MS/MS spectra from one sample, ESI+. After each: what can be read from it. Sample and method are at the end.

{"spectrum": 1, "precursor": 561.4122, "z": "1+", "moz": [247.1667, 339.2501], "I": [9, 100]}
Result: Best ion formula, uncertain: C32H58NaO6+. RT 11.3 min. CE 35.
Fragment ions: m/z 339.2501 C18H36NaO4+; m/z 247.1667 C14H24NaO2+

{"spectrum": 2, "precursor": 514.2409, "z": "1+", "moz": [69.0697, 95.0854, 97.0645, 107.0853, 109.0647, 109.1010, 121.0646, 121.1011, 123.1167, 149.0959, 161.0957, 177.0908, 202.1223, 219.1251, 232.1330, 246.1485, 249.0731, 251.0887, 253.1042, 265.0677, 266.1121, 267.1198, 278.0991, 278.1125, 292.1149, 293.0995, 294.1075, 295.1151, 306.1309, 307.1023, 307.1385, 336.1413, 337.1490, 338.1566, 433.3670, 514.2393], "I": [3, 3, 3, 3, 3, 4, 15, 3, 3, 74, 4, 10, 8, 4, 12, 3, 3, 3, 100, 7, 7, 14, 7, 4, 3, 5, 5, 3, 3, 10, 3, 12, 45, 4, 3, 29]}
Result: Low-mass fragments fit 149.0959 C10H13O+, 121.0646 C8H9O+. RT 11.2 min. CE 35.

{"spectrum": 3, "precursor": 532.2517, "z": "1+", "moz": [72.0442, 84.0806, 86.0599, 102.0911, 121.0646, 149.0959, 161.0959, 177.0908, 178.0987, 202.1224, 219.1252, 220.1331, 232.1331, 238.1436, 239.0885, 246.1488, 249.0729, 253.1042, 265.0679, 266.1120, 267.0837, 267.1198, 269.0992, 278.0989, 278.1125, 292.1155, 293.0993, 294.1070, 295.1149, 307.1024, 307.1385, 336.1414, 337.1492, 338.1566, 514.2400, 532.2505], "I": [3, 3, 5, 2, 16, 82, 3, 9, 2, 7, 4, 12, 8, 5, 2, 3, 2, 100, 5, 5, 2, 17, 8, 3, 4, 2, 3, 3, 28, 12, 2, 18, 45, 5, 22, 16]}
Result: Mass differences fit H2O to 514.2400. Tentative formulas, best first: C26H39NNaO9+ 0.81. If right, neutral C26H39NO9, [M+Na]+. Under C26H39NNaO9+: fragments: 514.2400 C26H37NNaO8+, 338.1566 C15H25NNaO6+, 337.1492 C14H25O9+, 336.1414 C15H23NNaO6+, 307.1024 C12H19O9+, 295.1149 C13H20NaO6+, 269.0992 C11H18NaO6+, 267.1198 C12H20NaO5+, 265.0679 C11H14NaO6+, 253.1042 C11H18NaO5+, 238.1436 C13H20NO3+, 232.1331 C14H18NO2+, 220.1331 C13H18NO2+, 202.1224 C13H16NO+, 177.0908 C11H13O2+, 149.0959 C10H13O+, 121.0646 C8H9O+, 86.0599 C4H8NO+. RT 11.2 min. CE 35.

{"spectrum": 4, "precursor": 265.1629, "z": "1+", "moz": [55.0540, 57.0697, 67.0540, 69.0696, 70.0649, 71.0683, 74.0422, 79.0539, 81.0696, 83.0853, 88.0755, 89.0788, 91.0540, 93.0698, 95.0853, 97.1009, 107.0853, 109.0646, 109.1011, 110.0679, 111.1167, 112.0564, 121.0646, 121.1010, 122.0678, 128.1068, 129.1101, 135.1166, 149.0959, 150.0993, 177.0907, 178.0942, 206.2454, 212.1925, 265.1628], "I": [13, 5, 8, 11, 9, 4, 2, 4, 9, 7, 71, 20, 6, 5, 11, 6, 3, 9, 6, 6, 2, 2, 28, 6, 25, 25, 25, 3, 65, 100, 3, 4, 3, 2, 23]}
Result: C15H22NO3+; most likely C15H21NO3 as [M+H]+. No structure assigned. Likely class: Organooxygen compounds. The selected precursor is its M+1 isotope peak. RT 11.2 min. CE 35.

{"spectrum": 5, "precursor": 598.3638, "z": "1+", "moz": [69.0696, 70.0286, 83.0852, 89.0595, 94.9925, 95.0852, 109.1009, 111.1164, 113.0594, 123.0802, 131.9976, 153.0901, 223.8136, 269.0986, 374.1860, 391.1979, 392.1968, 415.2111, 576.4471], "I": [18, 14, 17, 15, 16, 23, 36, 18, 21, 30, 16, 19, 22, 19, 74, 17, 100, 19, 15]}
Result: Low-mass fragments fit 123.0802 C8H11O+, 113.0594 C6H9O2+, 111.1164 C8H15+, 109.1009 C8H13+, 95.0852 C7H11+, 89.0595 C4H9O2+, 83.0852 C6H11+, 70.0286 C3H4NO+, 69.0696 C5H9+. RT 11.3 min. CE 35.

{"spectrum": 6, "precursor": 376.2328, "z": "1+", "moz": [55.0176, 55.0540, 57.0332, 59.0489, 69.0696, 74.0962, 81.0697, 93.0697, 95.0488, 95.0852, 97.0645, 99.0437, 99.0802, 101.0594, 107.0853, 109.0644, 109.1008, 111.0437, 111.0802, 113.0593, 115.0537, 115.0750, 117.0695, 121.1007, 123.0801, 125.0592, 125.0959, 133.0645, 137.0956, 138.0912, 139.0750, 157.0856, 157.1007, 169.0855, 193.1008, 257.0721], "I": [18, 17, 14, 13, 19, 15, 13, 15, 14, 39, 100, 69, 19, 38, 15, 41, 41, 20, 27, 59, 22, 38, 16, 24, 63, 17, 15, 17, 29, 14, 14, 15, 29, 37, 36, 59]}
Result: C18H34NO7+; most likely C18H30O7 as [M+NH4]+. No structure assigned. RT 11.4 min. CE 35.
Fragment ions: m/z 193.1008 C15H13+; m/z 169.0855 C9H13O3+; m/z 157.1007 C12H13+; m/z 157.0856 C8H13O3+; m/z 139.0750 C8H11O2+; m/z 137.0956 C9H13O+; m/z 133.0645 C9H9O+; m/z 125.0959 C8H13O+; m/z 125.0592 C7H9O2+; m/z 123.0801 C8H11O+; m/z 121.1007 C9H13+; m/z 117.0695 C9H9+; m/z 115.0750 C6H11O2+; m/z 115.0537 C9H7+; m/z 113.0593 C6H9O2+; m/z 111.0802 C7H11O+; m/z 111.0437 C6H7O2+; m/z 109.1008 C8H13+; m/z 109.0644 C7H9O+; m/z 107.0853 C8H11+; m/z 101.0594 C5H9O2+; m/z 99.0802 C6H11O+; m/z 99.0437 C5H7O2+; m/z 97.0645 C6H9O+; m/z 95.0852 C7H11+; m/z 95.0488 C6H7O+; m/z 93.0697 C7H9+; m/z 81.0697 C6H9+; m/z 69.0696 C5H9+; m/z 59.0489 C3H7O+; m/z 57.0332 C3H5O+; m/z 55.0540 C4H7+; m/z 55.0176 C3H3O+

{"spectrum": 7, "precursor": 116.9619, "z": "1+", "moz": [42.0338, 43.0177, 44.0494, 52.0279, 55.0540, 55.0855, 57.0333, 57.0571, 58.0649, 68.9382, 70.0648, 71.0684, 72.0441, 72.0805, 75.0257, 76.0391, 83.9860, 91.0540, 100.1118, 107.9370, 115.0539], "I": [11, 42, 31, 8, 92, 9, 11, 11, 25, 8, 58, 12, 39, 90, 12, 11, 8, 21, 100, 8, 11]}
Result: No annotation. RT 11.2 min. CE 35.

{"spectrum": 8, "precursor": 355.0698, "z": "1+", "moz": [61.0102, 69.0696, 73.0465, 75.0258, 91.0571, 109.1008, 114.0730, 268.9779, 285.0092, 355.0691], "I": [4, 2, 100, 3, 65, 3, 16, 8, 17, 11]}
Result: Likely siloxane background ion. RT 11.2 min. CE 35.

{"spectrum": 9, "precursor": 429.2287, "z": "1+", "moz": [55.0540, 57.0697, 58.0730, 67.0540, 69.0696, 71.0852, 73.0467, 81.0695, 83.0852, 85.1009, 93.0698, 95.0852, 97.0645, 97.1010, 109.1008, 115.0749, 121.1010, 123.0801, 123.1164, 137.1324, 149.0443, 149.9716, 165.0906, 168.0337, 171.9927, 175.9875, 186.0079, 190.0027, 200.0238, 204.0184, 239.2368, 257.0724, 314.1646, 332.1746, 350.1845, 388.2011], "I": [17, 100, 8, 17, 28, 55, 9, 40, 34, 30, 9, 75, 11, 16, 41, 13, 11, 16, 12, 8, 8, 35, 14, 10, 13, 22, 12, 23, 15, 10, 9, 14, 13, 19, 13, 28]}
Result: Tentative formulas, best first: C26H29N4O2+ 0.51. If right, neutral C26H28N4O2, [M+H]+. Under C26H29N4O2+: fragment formulas: 388.2011 C24H26N3O2+, 350.1845 C21H24N3O2+, 332.1746 C21H22N3O+, 314.1646 C21H20N3+, 165.0906 C10H13O2+, 149.0443 C6H5N4O+, 137.1324 C10H17+, 123.1164 C9H15+, 123.0801 C8H11O+, 121.1010 C9H13+, 115.0749 C6H11O2+, 109.1008 C8H13+, 97.1010 C7H13+, 97.0645 C6H9O+, 95.0852 C7H11+, 93.0698 C7H9+, 85.1009 C6H13+, 83.0852 C6H11+, 81.0695 C6H9+, 71.0852 C5H11+, 69.0696 C5H9+, 67.0540 C5H7+, 57.0697 C4H9+, 55.0540 C4H7+. RT 11.1 min. CE 35.

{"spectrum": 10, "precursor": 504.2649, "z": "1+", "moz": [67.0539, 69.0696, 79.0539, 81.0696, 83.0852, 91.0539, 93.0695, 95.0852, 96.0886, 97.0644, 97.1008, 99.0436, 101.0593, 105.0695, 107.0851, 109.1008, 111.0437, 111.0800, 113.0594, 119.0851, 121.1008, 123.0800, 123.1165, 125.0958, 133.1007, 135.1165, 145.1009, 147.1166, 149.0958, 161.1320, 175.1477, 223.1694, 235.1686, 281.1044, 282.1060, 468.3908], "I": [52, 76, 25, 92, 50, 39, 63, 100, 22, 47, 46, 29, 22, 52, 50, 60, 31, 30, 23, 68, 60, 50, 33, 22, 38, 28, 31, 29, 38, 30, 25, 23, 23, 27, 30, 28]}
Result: Tentative formulas, best first: C20H42NO13+ 0.87; C33H34N3O2+ 0.11. If right, neutral C20H38O13, [M+NH4]+. Under C20H42NO13+: main product ions: 235.1686 C15H23O2+, 223.1694 C14H23O2+, 175.1477 C13H19+, 161.1320 C12H17+, 149.0958 C10H13O+, 147.1166 C11H15+, 145.1009 C11H13+, 135.1165 C10H15+, 133.1007 C10H13+, 125.0958 C8H13O+, 123.1165 C9H15+, 123.0800 C8H11O+, 121.1008 C9H13+, 119.0851 C9H11+, 113.0594 C6H9O2+, 111.0800 C7H11O+, 111.0437 C6H7O2+, 109.1008 C8H13+, 107.0851 C8H11+, 105.0695 C8H9+, 101.0593 C5H9O2+, 99.0436 C5H7O2+, 97.1008 C7H13+, 97.0644 C6H9O+, 95.0852 C7H11+, 93.0695 C7H9+, 91.0539 C7H7+, 83.0852 C6H11+, 81.0696 C6H9+, 79.0539 C6H7+, 69.0696 C5H9+, 67.0539 C5H7+. RT 11.2 min. CE 35.

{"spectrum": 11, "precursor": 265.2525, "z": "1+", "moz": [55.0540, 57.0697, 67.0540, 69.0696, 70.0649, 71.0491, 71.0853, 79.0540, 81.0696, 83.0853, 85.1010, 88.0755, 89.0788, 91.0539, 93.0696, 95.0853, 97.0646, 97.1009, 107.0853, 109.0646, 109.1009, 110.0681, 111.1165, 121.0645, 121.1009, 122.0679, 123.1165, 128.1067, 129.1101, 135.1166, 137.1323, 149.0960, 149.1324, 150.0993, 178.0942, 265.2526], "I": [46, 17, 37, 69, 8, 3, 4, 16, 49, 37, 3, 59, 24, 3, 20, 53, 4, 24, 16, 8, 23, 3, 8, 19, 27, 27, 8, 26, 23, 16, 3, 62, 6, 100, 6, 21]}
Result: The ion is C18H33O+. Likely class: Fatty Acyls. The spectrum may be mixed. RT 11.2 min. CE 35.
Fragment ions: m/z 265.2526 C18H33O+ precursor; m/z 149.1324 C11H17+; m/z 135.1166 C10H15+; m/z 123.1165 C9H15+; m/z 121.1009 C9H13+; m/z 111.1165 C8H15+; m/z 109.1009 C8H13+; m/z 109.0646 C7H9O+; m/z 107.0853 C8H11+; m/z 97.1009 C7H13+; m/z 95.0853 C7H11+; m/z 93.0696 C7H9+; m/z 83.0853 C6H11+; m/z 81.0696 C6H9+; m/z 79.0540 C6H7+; m/z 71.0853 C5H11+; m/z 69.0696 C5H9+; m/z 67.0540 C5H7+; m/z 57.0697 C4H9+; m/z 55.0540 C4H7+

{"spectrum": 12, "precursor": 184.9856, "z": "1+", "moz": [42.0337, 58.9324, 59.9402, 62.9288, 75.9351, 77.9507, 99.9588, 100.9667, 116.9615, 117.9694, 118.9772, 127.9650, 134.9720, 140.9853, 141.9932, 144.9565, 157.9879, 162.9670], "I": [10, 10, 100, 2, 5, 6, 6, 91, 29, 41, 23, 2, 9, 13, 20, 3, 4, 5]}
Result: Likely inorganic or metal-containing ion. RT 11.1 min. CE 35.

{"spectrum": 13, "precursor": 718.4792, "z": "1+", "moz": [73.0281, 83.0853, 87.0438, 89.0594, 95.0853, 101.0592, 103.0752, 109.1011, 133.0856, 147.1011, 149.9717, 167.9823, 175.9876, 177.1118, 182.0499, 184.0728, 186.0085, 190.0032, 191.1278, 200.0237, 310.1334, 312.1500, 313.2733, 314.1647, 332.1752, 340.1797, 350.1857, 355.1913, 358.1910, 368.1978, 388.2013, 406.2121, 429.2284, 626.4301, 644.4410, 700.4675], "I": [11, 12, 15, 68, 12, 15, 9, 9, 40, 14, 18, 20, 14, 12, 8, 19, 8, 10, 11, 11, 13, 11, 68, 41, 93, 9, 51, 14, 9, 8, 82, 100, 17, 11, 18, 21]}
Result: Mass differences fit H2O to 700.4675. Low-mass fragments fit 147.1011 C7H15O3+, 133.0856 C6H13O3+, 109.1011 C8H13+, 103.0752 C5H11O2+, 101.0592 C5H9O2+, 95.0853 C7H11+, 89.0594 C4H9O2+, 87.0438 C4H7O2+, 83.0853 C6H11+, 73.0281 C3H5O2+. RT 11.1 min. CE 35.

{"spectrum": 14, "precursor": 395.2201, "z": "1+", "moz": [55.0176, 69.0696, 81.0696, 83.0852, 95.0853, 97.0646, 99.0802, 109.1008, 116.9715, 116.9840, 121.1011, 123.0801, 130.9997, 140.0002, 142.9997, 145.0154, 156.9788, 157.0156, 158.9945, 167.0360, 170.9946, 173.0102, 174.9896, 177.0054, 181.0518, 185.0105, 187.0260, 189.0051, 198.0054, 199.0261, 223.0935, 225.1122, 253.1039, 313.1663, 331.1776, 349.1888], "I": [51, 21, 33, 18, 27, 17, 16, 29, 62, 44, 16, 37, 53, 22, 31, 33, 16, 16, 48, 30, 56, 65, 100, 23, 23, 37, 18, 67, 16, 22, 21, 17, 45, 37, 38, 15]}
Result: Low-mass fragments fit 123.0801 C8H11O+, 121.1011 C9H13+, 109.1008 C8H13+, 99.0802 C6H11O+, 97.0646 C6H9O+, 95.0853 C7H11+, 83.0852 C6H11+, 81.0696 C6H9+, 69.0696 C5H9+, 55.0176 C3H3O+. RT 11.4 min. CE 35.

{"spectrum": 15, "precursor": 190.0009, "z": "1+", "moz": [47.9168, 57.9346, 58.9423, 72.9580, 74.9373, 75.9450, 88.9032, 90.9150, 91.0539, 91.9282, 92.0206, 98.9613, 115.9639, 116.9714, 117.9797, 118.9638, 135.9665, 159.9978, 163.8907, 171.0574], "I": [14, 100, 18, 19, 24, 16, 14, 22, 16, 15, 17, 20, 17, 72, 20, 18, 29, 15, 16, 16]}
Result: Likely inorganic or metal-containing ion. RT 11.1 min. CE 35.

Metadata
Sample origin: Homo sapiens
Acquired on: Thermo Orbitrap Fusion Lumos Tribrid
Run details: method: reversed-phase positive; clinical group: leukemia, long-term responder to CD19 CAR T therapy; material: bone marrow serum; time: day 28 after CAR T infusion; treatment: CD19 CAR T cell therapy; outcome: Long-term responders
Study: Immunometabolic determinants of long-term response in bone marrow of the leukemia patients receiving CD19 CAR T cell therapy
Accession: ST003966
